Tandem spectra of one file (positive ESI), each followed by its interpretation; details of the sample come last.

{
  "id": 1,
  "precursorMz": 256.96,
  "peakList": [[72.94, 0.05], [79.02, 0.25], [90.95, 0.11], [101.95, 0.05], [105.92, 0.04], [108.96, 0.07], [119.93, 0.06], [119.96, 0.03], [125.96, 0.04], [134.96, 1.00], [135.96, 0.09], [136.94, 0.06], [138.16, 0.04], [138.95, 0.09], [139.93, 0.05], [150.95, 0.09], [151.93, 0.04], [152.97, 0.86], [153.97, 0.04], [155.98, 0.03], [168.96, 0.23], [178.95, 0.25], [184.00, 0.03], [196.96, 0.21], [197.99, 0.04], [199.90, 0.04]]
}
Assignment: Reads as inorganic or metal-containing ion. Confidence 0.80. RT 136 s.

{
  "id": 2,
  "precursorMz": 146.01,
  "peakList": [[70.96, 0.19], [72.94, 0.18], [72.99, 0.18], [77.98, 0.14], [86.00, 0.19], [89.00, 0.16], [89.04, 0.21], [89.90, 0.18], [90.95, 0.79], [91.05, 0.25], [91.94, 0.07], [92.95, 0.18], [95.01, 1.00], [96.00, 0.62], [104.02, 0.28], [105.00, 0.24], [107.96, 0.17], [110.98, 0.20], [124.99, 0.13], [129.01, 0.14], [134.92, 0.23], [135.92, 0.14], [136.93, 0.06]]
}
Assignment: Reads as inorganic or metal-containing ion. A better scan would help confirm this. Confidence 0.75. RT 139 s.

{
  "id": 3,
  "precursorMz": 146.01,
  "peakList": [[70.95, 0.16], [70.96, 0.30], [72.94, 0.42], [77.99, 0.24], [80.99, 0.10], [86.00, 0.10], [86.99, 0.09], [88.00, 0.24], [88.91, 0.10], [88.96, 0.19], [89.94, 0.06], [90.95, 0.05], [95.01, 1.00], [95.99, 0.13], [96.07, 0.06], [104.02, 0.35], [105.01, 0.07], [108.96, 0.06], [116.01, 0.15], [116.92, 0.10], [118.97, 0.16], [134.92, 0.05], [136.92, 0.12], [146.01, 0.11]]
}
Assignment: Reads as inorganic or metal-containing ion. A better scan would help confirm this. Confidence 0.74. RT 141 s.

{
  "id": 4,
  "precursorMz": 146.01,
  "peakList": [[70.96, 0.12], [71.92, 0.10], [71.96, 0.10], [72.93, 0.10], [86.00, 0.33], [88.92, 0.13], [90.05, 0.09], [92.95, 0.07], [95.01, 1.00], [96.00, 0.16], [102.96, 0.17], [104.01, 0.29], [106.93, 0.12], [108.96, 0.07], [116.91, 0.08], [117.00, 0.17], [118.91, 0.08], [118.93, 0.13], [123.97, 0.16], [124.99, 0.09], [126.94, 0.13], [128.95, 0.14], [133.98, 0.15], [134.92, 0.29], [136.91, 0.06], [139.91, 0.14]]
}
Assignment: Reads as inorganic or metal-containing ion. A better scan would help confirm this. Confidence 0.73. RT 143 s.

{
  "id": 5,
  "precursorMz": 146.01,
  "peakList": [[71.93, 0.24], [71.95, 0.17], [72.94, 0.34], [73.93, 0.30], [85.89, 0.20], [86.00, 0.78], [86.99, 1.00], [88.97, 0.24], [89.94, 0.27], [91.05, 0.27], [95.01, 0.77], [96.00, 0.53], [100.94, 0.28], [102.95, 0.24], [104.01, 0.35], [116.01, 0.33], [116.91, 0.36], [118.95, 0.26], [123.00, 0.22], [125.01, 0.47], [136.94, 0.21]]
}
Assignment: Reads as inorganic or metal-containing ion. A better scan would help confirm this. Confidence 0.73. RT 145 s.

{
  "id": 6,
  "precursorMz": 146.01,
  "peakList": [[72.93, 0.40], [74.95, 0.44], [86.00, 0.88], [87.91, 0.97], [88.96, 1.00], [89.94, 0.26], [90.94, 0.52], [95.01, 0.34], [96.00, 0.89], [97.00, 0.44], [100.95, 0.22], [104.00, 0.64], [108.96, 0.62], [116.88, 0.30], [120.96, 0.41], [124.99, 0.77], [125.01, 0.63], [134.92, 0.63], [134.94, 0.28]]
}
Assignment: Reads as inorganic or metal-containing ion. A better scan would help confirm this. Confidence 0.71. RT 145 s.

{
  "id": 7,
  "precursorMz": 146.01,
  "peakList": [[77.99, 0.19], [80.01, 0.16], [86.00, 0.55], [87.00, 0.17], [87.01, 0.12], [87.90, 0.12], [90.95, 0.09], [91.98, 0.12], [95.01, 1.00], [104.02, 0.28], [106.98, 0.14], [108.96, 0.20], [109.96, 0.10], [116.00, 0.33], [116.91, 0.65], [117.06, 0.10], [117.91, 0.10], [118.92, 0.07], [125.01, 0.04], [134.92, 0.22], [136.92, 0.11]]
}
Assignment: Reads as inorganic or metal-containing ion. A better scan would help confirm this. Confidence 0.75. RT 146 s.

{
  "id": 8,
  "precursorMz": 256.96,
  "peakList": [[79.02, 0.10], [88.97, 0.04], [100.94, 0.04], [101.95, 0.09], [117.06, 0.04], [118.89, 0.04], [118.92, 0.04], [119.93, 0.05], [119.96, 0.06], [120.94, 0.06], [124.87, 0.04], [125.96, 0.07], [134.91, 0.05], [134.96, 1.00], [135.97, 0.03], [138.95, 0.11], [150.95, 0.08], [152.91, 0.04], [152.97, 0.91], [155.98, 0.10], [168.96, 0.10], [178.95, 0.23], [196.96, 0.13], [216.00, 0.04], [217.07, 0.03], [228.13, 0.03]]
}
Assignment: Reads as inorganic or metal-containing ion. A better scan would help confirm this. Confidence 0.78. RT 148 s.

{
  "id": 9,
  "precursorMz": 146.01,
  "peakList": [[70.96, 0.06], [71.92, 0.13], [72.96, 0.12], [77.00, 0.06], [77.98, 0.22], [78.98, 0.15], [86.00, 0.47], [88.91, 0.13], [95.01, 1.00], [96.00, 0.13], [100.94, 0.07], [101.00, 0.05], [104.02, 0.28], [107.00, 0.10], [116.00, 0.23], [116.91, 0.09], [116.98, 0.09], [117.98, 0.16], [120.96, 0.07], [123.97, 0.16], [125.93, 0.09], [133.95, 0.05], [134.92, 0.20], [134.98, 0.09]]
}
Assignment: Reads as inorganic or metal-containing ion. A better scan would help confirm this. Confidence 0.71. RT 149 s.

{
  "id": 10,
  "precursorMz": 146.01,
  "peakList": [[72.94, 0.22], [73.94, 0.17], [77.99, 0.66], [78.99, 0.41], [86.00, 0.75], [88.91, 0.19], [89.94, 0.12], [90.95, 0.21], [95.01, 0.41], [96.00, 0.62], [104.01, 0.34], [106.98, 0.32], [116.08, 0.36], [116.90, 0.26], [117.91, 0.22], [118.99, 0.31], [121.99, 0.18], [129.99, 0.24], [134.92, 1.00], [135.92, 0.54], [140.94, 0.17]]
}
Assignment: Reads as inorganic or metal-containing ion. A better scan would help confirm this. Confidence 0.73. RT 151 s.

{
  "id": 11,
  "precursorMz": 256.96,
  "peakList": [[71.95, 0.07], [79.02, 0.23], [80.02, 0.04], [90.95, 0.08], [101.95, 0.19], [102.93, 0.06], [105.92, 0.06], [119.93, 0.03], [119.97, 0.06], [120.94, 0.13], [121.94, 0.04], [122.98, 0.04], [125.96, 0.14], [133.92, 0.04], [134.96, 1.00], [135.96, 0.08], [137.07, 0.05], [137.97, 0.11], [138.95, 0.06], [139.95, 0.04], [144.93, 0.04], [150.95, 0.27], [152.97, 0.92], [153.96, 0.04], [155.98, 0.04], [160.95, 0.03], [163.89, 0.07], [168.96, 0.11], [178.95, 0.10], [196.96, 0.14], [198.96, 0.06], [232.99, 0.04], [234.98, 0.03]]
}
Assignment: Reads as inorganic or metal-containing ion. Confidence 0.80. RT 152 s.

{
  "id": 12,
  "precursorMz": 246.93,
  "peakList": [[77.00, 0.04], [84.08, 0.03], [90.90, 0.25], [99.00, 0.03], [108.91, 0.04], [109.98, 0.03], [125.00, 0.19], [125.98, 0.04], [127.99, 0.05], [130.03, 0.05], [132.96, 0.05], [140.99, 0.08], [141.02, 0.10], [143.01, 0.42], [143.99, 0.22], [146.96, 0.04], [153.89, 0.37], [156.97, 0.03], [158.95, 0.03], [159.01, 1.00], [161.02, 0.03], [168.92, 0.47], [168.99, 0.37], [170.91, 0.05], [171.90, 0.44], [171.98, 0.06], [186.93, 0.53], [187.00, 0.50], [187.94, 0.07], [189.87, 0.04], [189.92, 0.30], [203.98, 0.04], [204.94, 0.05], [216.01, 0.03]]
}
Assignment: Reads as inorganic or metal-containing ion. A better scan would help confirm this. Confidence 0.78. RT 152 s.

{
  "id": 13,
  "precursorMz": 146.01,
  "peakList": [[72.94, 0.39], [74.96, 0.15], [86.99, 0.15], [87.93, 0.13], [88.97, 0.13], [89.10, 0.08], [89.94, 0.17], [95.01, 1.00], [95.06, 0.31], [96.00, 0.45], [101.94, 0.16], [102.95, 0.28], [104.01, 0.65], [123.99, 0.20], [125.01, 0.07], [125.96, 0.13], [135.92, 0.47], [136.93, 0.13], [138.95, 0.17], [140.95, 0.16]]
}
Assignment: Reads as inorganic or metal-containing ion. A better scan would help confirm this. Confidence 0.68. RT 153 s.

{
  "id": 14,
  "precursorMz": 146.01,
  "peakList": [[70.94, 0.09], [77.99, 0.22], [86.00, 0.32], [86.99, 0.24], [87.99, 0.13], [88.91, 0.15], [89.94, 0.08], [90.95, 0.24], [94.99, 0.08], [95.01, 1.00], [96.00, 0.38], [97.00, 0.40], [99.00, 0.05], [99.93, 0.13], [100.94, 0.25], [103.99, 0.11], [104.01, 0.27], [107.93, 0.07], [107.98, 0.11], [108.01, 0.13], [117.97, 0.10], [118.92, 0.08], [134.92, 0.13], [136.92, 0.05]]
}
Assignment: Reads as inorganic or metal-containing ion. A better scan would help confirm this. Confidence 0.75. RT 153 s.

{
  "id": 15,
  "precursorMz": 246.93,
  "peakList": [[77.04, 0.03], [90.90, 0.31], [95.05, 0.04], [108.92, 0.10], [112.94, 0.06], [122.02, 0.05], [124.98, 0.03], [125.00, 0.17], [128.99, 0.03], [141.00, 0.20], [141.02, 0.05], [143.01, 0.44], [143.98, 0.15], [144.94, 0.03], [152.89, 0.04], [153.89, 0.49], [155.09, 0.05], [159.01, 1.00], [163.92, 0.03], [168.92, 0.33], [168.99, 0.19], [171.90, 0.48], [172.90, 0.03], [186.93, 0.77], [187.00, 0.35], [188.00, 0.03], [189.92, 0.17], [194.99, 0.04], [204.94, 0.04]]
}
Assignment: Reads as inorganic or metal-containing ion. A better scan would help confirm this. Confidence 0.77. RT 155 s.

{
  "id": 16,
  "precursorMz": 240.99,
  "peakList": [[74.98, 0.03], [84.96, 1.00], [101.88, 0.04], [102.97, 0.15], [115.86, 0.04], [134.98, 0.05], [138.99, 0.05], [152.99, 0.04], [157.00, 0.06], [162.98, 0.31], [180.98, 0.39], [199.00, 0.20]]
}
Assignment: Reads as inorganic or metal-containing ion. Confidence 0.80. RT 159 s.

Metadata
Acquired on: Maxis II HD Bruker q-TOF
Sample metadata: run type: standard
Study: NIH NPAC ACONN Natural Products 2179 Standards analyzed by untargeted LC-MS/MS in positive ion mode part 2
